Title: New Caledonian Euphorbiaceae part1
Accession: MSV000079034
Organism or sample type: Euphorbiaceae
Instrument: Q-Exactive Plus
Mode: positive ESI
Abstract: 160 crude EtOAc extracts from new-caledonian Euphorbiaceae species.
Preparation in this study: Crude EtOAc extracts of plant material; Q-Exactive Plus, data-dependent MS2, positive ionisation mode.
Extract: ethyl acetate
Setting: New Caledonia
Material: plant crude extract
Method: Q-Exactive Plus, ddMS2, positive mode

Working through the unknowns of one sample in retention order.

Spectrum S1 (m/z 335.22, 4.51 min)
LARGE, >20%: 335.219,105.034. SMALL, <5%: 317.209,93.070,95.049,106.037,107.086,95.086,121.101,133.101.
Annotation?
No confident formula. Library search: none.

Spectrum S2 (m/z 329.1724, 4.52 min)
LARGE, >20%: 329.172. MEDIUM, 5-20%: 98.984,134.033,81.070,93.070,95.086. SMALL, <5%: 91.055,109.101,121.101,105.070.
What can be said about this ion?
Fragments with one fitting formula: 109.101 C8H13+, 105.070 C8H9+, 95.086 C7H11+, 93.070 C7H9+, 91.055 C7H7+, 81.070 C6H9+. No confident formula. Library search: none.

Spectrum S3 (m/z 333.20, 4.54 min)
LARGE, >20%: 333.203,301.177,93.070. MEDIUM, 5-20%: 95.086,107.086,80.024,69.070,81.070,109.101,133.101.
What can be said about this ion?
Fragments with one fitting formula: 109.101 C8H13+, 107.086 C8H11+, 95.086 C7H11+, 93.070 C7H9+, 81.070 C6H9+, 80.024 C3H2N3+, 69.070 C5H9+. No confident formula. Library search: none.

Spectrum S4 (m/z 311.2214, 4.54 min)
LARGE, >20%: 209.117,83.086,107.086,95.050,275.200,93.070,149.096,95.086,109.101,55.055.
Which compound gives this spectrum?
Fragments with one fitting formula: 109.101 C8H13+, 107.086 C8H11+, 95.086 C7H11+, 93.070 C7H9+, 83.086 C6H11+, 55.055 C4H7+. No confident formula. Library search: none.

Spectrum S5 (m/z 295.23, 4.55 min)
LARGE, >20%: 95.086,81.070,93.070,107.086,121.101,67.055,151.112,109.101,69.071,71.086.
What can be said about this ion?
Fragments with one fitting formula: 95.086 C7H11+, 93.070 C7H9+, 81.070 C6H9+, 71.086 C5H11+, 69.071 C5H9+, 67.055 C5H7+. No confident formula. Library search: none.

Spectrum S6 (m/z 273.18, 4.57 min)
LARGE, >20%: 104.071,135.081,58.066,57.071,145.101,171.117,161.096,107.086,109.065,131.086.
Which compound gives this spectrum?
Fragments with one fitting formula: 107.086 C8H11+, 104.071 C4H10NO2+, 58.066 C3H8N+, 57.071 C4H9+. No confident formula. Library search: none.

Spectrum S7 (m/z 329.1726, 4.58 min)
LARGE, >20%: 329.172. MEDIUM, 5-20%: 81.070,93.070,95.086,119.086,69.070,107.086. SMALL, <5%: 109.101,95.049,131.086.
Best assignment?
Fragments with one fitting formula: 131.086 C10H11+, 119.086 C9H11+, 109.101 C8H13+, 107.086 C8H11+, 95.086 C7H11+, 93.070 C7H9+, 81.070 C6H9+, 69.070 C5H9+. No confident formula. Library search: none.

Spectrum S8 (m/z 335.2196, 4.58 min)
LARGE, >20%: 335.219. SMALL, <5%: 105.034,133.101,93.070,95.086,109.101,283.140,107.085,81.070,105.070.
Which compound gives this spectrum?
Fragments with one fitting formula: 109.101 C8H13+, 107.085 C8H11+, 105.070 C8H9+, 95.086 C7H11+, 93.070 C7H9+, 81.070 C6H9+. No confident formula. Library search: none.

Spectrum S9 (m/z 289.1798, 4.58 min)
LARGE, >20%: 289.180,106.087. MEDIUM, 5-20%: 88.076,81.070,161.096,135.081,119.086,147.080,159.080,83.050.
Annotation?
Fragments with one fitting formula: 119.086 C9H11+, 88.076 C4H10NO+, 81.070 C6H9+. No confident formula. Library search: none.

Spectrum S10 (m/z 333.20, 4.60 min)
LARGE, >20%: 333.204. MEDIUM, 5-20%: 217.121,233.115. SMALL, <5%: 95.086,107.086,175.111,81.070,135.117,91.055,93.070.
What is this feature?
Fragments with one fitting formula: 107.086 C8H11+, 95.086 C7H11+, 93.070 C7H9+, 91.055 C7H7+, 81.070 C6H9+. No confident formula. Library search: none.

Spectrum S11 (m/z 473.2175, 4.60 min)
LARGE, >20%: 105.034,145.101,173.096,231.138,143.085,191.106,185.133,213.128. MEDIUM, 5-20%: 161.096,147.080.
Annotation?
Fragments with one fitting formula: 143.085 C11H11+. No confident formula. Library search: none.

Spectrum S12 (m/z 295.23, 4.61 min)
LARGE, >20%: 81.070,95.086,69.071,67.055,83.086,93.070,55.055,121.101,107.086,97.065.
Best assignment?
Fragments with one fitting formula: 95.086 C7H11+, 93.070 C7H9+, 83.086 C6H11+, 81.070 C6H9+, 69.071 C5H9+, 67.055 C5H7+, 55.055 C4H7+. No confident formula. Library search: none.

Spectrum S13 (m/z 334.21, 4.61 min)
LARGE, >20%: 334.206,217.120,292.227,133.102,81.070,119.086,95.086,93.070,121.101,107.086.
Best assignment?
Fragments with one fitting formula: 119.086 C9H11+, 107.086 C8H11+, 95.086 C7H11+, 93.070 C7H9+, 81.070 C6H9+. No confident formula. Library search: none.

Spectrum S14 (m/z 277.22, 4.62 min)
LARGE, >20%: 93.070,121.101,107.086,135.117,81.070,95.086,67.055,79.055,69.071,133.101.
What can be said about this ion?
Fragments with one fitting formula: 69.071 C5H9+, 67.055 C5H7+. No confident formula. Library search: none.

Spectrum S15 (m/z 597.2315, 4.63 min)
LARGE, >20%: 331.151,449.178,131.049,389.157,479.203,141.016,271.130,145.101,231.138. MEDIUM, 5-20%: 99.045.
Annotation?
No confident formula. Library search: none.
